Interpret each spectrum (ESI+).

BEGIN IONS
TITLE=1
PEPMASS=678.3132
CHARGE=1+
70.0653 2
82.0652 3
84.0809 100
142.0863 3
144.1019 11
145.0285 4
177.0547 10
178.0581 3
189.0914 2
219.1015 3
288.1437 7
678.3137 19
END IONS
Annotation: Low-mass fragments fit 144.1019 C7H14NO2+, 84.0809 C5H10N+. Ranked ion formulas (unconfirmed): C34H48NO13+, score 0.30. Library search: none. Retention time: 480 s.

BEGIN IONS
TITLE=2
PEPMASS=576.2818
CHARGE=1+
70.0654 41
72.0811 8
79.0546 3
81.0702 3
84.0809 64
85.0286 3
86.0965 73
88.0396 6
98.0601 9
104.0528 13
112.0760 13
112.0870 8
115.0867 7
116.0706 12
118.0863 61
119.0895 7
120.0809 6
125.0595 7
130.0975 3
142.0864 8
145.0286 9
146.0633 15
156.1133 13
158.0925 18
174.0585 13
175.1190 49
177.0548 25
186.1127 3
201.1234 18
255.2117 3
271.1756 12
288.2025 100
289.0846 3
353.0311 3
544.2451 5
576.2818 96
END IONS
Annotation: Low-mass fragments fit 158.0925 C6H12N3O2+, 142.0864 C7H12NO2+, 120.0809 C8H10N+, 118.0863 C5H12NO2+, 116.0706 C5H10NO2+, 115.0867 C5H11N2O+, 112.0870 C5H10N3+, 112.0760 C6H10NO+, 98.0601 C5H8NO+, 88.0396 C3H6NO2+, 86.0965 C5H12N+, 84.0809 C5H10N+, 72.0811 C4H10N+, 70.0654 C4H8N+. Formula: undetermined. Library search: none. Retention time: 483 s.

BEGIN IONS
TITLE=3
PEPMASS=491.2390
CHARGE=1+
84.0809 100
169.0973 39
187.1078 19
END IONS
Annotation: Ranked ion formulas (unconfirmed): C25H35N2O8+, score 0.52; C26H39N2O3S2+, score 0.11. If C25H35N2O8+: peaks explained: 187.1078 C8H15N2O3+, 169.0973 C8H13N2O2+, 84.0809 C5H10N+. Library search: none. Retention time: 476 s.

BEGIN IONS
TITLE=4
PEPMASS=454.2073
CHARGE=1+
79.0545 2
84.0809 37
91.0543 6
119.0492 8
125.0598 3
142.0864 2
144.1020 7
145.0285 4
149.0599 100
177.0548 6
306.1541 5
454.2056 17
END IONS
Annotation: Ranked ion formulas (unconfirmed): C22H32NO9+, score 0.86. If C22H32NO9+: peaks explained: 306.1541 C13H24NO7+, 177.0548 C10H9O3+, 149.0599 C9H9O2+, 145.0285 C9H5O2+, 119.0492 C8H7O+, 91.0543 C7H7+. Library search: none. Retention time: 481 s.

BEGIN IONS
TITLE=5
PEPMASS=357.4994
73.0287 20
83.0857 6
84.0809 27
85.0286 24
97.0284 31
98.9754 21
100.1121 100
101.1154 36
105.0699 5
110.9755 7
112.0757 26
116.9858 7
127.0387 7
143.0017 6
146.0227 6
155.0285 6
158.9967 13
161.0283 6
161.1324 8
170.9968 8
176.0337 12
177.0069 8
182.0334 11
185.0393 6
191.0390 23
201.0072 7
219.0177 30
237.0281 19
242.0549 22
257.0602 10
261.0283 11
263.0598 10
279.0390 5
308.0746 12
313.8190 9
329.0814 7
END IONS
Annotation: Low-mass fragments fit 112.0757 C6H10NO+, 105.0699 C8H9+, 100.1121 C6H14N+, 97.0284 C5H5O2+, 85.0286 C4H5O2+, 84.0809 C5H10N+, 83.0857 C6H11+, 73.0287 C3H5O2+. Formula: undetermined. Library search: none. Retention time: 493 s.

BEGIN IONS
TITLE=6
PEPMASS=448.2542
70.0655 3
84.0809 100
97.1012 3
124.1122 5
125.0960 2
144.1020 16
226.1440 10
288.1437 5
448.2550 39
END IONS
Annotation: Best ion formula, uncertain: C21H38NO9+. Another ion of the same compound would help confirm this. Retention time: 475 s.
Fragment ions: 84.0809 = C5H10N+ | 124.1122 = C8H14N+ | 144.1020 = C7H14NO2+ | 226.1440 = C12H20NO3+ | 288.1437 = C13H22NO6+ | 448.2550 = precursor

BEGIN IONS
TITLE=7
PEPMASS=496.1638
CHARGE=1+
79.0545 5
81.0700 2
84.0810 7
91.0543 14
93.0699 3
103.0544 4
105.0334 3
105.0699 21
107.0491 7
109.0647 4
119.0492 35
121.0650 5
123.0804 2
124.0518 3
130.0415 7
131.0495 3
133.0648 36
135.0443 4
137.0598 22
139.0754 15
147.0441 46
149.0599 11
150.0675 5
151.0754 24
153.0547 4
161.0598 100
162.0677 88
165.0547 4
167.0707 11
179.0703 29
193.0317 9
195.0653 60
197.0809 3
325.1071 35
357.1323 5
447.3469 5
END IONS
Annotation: Ranked ion formulas (unconfirmed): C23H30NO9S+, score 0.57. If C23H30NO9S+: peaks explained: 357.1323 C20H21O6+, 325.1071 C19H17O5+, 195.0653 C10H11O4+, 193.0317 C10H9O2S+, 179.0703 C10H11O3+, 167.0707 C9H11O3+, 161.0598 C10H9O2+, 151.0754 C9H11O2+, 149.0599 C9H9O2+, 147.0441 C9H7O2+, 139.0754 C8H11O2+, 137.0598 C8H9O2+, 135.0443 C8H7O2+, 133.0648 C9H9O+, 121.0650 C8H9O+, 119.0492 C8H7O+, 107.0491 C7H7O+, 105.0699 C8H9+, 91.0543 C7H7+, 79.0545 C6H7+. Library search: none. Retention time: 506 s.

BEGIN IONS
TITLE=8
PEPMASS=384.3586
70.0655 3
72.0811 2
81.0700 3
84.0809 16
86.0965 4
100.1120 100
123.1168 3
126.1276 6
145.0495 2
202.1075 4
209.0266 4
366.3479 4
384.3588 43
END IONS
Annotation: Ranked ion formulas (unconfirmed): C22H46N3O2+, score 0.88. Top candidate: [M+H]+ of C22H45N3O2. If C22H46N3O2+: main product ions: 366.3479 C22H44N3O+, 126.1276 C8H16N+, 100.1120 C6H14N+, 86.0965 C5H12N+, 84.0809 C5H10N+. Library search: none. Retention time: 466 s.

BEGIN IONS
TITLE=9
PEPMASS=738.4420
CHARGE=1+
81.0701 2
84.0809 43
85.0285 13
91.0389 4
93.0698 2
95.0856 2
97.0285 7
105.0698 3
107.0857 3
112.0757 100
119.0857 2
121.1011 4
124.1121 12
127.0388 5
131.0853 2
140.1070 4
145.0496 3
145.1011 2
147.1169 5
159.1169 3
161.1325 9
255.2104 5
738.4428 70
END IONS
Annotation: The ion is C39H64NO12+. A better scan would help confirm this. Retention time: 495 s.
Fragment ions: 84.0809 = C5H10N+ | 85.0285 = C4H5O2+ | 97.0285 = C5H5O2+ | 112.0757 = C6H10NO+ | 124.1121 = C8H14N+ | 127.0388 = C6H7O3+ | 147.1169 = C11H15+ | 161.1325 = C12H17+ | 255.2104 = C19H27+ | 738.4428 = precursor

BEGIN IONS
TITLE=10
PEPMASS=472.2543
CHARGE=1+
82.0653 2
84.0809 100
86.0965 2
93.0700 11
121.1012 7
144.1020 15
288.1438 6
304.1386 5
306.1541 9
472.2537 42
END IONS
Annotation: Ranked ion formulas (unconfirmed): C23H38NO9+, score 0.84. If C23H38NO9+: assigned ions: 306.1541 C13H24NO7+, 304.1386 C13H22NO7+, 288.1438 C13H22NO6+, 121.1012 C9H13+, 93.0700 C7H9+. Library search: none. Retention time: 481 s.

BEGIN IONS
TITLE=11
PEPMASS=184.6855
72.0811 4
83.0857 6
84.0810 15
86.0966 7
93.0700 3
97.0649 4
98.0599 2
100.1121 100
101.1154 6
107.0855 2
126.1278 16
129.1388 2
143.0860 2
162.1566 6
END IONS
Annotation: Formula: undetermined. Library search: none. Retention time: 503 s.

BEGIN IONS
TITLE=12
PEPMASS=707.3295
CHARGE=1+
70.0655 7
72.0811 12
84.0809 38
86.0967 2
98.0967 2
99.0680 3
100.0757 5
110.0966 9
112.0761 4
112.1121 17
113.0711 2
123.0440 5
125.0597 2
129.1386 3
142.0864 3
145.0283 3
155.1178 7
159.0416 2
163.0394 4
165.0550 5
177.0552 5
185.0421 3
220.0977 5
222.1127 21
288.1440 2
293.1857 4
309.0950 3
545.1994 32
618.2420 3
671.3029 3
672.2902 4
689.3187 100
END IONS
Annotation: Precursor loses H2O to 689.3187. Low-mass fragments fit 112.1121 C7H14N+, 110.0966 C7H12N+, 84.0809 C5H10N+, 72.0811 C4H10N+, 70.0655 C4H8N+. Ranked ion formulas (unconfirmed): C37H47N4O10+, score 0.10; C40H48N2NaO8+, score 0.09. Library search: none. Retention time: 478 s.

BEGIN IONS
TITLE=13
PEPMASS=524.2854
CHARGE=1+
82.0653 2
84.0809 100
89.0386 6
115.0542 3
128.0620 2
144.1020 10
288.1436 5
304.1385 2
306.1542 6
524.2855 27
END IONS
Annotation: Ranked ion formulas (unconfirmed): C27H42NO9+, score 0.89. Top candidate: [M+H]+ of C27H41NO9. If C27H42NO9+: assigned ions: 306.1542 C13H24NO7+, 288.1436 C13H22NO6+, 144.1020 C7H14NO2+, 89.0386 C7H5+, 84.0809 C5H10N+. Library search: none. Retention time: 486 s.

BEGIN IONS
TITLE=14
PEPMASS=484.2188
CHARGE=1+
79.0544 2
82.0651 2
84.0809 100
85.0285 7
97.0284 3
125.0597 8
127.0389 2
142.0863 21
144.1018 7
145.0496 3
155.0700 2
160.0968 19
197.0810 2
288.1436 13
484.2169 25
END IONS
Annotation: Low-mass fragments fit 160.0968 C7H14NO3+, 142.0863 C7H12NO2+, 125.0597 C7H9O2+, 85.0285 C4H5O2+, 84.0809 C5H10N+. Ranked ion formulas (unconfirmed): C23H34NO10+, score 0.47; C24H38NO5S2+, score 0.09. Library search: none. Retention time: 465 s.

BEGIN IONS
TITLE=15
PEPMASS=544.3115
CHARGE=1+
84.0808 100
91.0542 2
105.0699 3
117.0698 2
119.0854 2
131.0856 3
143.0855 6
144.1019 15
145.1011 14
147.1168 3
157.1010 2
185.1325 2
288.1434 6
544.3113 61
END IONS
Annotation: Ranked ion formulas (unconfirmed): C27H46NO10+, score 0.80. If C27H46NO10+: fragment formulas: 288.1434 C13H22NO6+, 145.1011 C11H13+, 143.0855 C11H11+. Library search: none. Retention time: 464 s.

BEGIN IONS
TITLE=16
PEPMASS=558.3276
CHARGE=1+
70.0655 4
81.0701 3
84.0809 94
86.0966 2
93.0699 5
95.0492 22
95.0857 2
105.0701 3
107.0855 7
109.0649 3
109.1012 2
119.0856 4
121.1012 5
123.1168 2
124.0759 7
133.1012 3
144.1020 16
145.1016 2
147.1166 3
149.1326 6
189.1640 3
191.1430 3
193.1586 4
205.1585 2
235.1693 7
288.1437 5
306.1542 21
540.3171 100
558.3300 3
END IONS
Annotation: Best ion formula, uncertain: C28H48NO10+. Retention time: 479 s.
Fragment ions: 84.0809 = C5H10N+ | 93.0699 = C7H9+ | 95.0492 = C6H7O+ | 107.0855 = C8H11+ | 121.1012 = C9H13+ | 124.0759 = C7H10NO+ | 144.1020 = C7H14NO2+ | 149.1326 = C11H17+ | 193.1586 = C13H21O+ | 235.1693 = C15H23O2+ | 288.1437 = C13H22NO6+ | 306.1542 = C13H24NO7+ | 540.3171 = C28H46NO9+ (loss of H2O) | 558.3300 = precursor

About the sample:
Species: Solanum lycopersicum
Acquired on: Q Exactive
Extract: methanol-water (1:1)
Method: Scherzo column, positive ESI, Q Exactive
Material: Roots
Title: Tomato Endophyte Positive Mode
Keywords: Tomato, Endophyte
